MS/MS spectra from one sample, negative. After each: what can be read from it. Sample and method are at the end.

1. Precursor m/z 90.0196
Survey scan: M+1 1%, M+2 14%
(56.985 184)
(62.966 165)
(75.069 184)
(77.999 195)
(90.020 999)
Best ion formula, uncertain: C2H4NO3-. RT 1518 s.

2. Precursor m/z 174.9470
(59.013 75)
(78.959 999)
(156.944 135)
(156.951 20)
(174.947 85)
Likely inorganic or metal-containing ion. RT 1518 s.

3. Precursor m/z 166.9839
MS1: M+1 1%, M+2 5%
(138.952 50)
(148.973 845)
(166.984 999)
Reads as iron adduct ion (FeC3H11O2S-). RT 1521 s.

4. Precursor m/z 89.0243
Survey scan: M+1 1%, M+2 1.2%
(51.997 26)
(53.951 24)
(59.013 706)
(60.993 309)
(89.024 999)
C3H5O3-; most likely C3H6O3 as [M-H]-. No structure assigned. This scan alone may not settle the call. RT 1523 s.
Peak formulas, by exact mass: 59.013 C2H3O2- (CH2O lost); 60.993 CHO3- (C2H4 lost); 89.024 C3H5O3- (precursor)
Candidates for C3H6O3 [M-H]-, with the chance of each: Glyceraldehyde, O=CC(O)CO 44%; 2-(hydroxymethyl)oxiran-2-ol, OCC1(O)CO1 5%; Methoxyacetic acid, COCC(=O)O 5%; something else 46%

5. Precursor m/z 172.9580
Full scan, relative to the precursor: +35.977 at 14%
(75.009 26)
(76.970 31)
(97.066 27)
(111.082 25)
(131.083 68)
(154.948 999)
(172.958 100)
Likely inorganic or metal-containing ion. RT 1525 s.

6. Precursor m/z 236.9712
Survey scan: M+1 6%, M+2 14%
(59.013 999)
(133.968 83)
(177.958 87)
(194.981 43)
Small ions: 59.013 C2H3O2-. Formula candidates: C6H5O8S- (score 0.63, explains 72%). The first would be C6H6O8S as [M-H]-. RT 1526 s.

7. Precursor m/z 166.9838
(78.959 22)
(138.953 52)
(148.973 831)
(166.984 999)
Likely inorganic or metal-containing ion. This scan alone may not settle the call. RT 1528 s.

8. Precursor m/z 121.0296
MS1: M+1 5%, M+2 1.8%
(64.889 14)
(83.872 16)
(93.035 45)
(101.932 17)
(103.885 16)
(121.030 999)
C7H5O2-; most likely C7H6O2 as [M-H]-. No structure assigned. RT 1531 s.

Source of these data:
Source: Mus musculus
Mass spectrometer: Thermo Exactive Plus Orbitrap
Treatment: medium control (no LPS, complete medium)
Time: 9 h
Method: HILIC, negative mode
Genotype: wild type
Material: bone marrow-derived macrophages
Run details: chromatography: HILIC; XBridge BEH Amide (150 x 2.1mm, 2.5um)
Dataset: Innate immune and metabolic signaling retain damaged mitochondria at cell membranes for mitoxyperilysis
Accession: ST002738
